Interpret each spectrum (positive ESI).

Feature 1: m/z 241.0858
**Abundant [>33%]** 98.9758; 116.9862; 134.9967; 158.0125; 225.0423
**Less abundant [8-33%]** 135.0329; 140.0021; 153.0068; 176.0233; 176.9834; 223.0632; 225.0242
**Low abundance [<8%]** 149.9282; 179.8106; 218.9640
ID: Probably not a sample metabolite as such: calcium adduct ion, CaC9H17N2O3+. Estimated probability 0.76. The spectrum may be mixed. tR 59 s.

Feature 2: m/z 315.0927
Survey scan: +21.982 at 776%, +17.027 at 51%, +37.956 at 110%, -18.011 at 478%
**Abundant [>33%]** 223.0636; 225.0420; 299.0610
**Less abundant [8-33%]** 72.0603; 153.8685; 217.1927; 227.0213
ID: Reads as siloxane background ion. Estimated probability 0.95. tR 63 s.

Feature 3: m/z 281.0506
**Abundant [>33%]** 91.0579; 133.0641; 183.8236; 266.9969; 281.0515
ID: Reads as siloxane background ion. A better scan would help confirm this. Estimated probability 0.93. tR 64 s.

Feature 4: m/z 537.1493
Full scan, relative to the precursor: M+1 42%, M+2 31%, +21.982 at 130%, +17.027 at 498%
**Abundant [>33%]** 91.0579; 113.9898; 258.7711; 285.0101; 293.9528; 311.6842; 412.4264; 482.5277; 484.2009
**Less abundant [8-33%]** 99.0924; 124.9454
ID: Reads as siloxane background ion. A better scan would help confirm this. Estimated probability 0.93. tR 62 s.

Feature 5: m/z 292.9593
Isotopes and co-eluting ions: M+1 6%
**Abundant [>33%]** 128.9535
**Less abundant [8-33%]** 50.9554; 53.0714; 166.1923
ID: Reads as inorganic or metal-containing ion. Estimated probability 0.65. tR 61 s.

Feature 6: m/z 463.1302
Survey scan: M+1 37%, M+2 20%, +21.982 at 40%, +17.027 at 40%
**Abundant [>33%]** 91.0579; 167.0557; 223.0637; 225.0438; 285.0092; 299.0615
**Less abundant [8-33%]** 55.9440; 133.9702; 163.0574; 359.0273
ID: Best ion formula, uncertain: C23H22F3N2O3S+. Likely class: Organooxygen compounds. Estimated probability 0.90. tR 62 s.
Assigned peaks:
91.0579 C4H11S+

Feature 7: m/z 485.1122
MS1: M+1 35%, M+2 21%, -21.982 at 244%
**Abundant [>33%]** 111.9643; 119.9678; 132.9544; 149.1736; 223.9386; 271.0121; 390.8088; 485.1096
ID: Best ion formula, uncertain: C23H21F3N2NaO3S+. Another ion of the same compound would help confirm this. Estimated probability 0.88. tR 63 s.
Assigned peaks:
111.9643 C2FNNaS+
132.9544 C2F2NaOS+
485.1096 C23H21F3N2NaO3S+ (precursor)

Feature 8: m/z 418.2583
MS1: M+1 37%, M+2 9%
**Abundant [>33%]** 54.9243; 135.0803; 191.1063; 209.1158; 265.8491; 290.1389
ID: Best ion formula, uncertain: C24H36NO5+. Likely class: Benzene and substituted derivatives. Estimated probability 0.81. tR 61 s.
Assigned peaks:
135.0803 C9H11O+
191.1063 C12H15O2+
290.1389 C16H20NO4+ (loss of C8H16O)

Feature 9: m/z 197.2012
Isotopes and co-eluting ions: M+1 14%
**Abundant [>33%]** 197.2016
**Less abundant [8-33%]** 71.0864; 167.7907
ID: Composition C12H25N2+; not identified further. A better scan would help confirm this. tR 58 s.

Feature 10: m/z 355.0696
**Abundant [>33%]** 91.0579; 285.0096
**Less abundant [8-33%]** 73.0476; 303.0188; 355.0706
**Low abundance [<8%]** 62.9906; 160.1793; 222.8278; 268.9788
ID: Reads as siloxane background ion. Estimated probability 0.95. tR 62 s.

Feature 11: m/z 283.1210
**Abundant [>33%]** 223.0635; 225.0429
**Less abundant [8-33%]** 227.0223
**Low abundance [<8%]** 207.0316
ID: Reads as siloxane background ion. Estimated probability 0.95. tR 59 s.

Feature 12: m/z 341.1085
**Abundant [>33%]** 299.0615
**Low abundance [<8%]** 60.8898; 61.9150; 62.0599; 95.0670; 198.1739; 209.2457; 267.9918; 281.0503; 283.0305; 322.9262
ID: Reads as siloxane background ion. Estimated probability 0.95. tR 62 s.

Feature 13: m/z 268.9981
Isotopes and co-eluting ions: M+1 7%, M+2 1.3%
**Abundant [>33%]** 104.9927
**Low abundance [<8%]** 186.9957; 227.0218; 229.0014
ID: Probably not a sample metabolite as such: salt cluster ion, C6H9O6Na4+. A better scan would help confirm this. Estimated probability 0.95. tR 64 s.

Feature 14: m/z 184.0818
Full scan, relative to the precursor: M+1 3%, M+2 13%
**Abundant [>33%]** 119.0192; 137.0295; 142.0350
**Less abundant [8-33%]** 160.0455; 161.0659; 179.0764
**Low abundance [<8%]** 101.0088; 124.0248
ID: Probably not a sample metabolite as such: magnesium adduct ion, MgC7H14NO3+. Estimated probability 0.67. tR 62 s.

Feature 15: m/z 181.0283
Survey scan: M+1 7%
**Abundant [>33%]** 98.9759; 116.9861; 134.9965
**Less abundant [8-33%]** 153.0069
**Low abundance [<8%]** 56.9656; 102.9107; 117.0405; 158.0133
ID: Probably not a sample metabolite as such: calcium adduct ion, CaC9H10Na+. Estimated probability 0.95. tR 60 s.

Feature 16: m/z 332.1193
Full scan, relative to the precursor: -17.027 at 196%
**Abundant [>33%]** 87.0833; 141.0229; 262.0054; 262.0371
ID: Reads as siloxane background ion. A better scan would help confirm this. Estimated probability 0.93. tR 63 s.

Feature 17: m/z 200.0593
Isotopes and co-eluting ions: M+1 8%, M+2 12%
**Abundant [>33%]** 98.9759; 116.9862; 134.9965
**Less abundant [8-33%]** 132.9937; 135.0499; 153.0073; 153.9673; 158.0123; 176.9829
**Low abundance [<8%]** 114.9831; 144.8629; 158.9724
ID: Probably not a sample metabolite as such: calcium adduct ion, CaC8H13N2Na+. Estimated probability 0.68. tR 64 s.

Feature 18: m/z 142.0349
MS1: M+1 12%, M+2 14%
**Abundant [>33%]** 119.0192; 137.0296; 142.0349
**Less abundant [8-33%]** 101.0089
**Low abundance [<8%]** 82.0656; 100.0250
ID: Probably not a sample metabolite as such: magnesium adduct ion, MgC4H8NO3+. Estimated probability 0.95. tR 63 s.

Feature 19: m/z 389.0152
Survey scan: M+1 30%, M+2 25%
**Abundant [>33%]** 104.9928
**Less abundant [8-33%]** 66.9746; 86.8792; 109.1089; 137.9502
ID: No annotation. tR 59 s.

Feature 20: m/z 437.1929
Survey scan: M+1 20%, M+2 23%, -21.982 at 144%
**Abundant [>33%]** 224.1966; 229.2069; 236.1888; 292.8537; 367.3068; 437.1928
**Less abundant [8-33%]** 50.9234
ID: Best ion formula, uncertain: C24H30NaO6+. Another ion of the same compound would help confirm this. Some main peaks are unassigned, so the spectrum may be mixed. tR 65 s.

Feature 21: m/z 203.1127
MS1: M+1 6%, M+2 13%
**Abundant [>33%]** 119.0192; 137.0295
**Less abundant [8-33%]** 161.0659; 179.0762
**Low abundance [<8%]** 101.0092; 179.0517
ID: Probably not a sample metabolite as such: magnesium adduct ion, MgC8H19O4+. Estimated probability 0.80. tR 63 s.

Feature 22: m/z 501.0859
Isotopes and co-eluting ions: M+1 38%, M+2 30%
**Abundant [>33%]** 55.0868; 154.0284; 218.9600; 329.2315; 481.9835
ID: Best ion formula, uncertain: C23H21F3KN2O3S+. Another ion of the same compound would help confirm this. Some main peaks are unassigned, so the spectrum may be mixed. tR 60 s.

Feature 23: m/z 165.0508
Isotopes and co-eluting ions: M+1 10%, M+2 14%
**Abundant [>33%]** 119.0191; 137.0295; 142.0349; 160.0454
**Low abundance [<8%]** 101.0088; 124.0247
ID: Probably not a sample metabolite as such: magnesium adduct ion, MgC6H9N2O2+. Estimated probability 0.76. tR 65 s.

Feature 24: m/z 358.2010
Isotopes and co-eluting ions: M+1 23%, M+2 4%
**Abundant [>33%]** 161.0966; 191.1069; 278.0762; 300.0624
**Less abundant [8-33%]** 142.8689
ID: Best ion formula, uncertain: C21H28NO4+. Some main peaks are unassigned, so the spectrum may be mixed. tR 59 s.

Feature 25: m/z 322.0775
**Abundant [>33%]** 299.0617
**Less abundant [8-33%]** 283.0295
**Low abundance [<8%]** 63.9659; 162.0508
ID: Reads as siloxane background ion. A better scan would help confirm this. Estimated probability 0.93. tR 63 s.

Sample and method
Species: Homo sapiens
Mass spectrometer: Thermo Scientific Q Exactive Orbitrap
Study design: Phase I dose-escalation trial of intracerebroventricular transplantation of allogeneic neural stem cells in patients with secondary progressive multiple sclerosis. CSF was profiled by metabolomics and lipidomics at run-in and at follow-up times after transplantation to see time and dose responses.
Run details: treatment: intracerebroventricular transplantation of allogeneic neural stem cells; material: cerebrospinal fluid; clinical group: secondary progressive multiple sclerosis; method: lipidomics positive mode; time: 6 months after transplantation
Dataset: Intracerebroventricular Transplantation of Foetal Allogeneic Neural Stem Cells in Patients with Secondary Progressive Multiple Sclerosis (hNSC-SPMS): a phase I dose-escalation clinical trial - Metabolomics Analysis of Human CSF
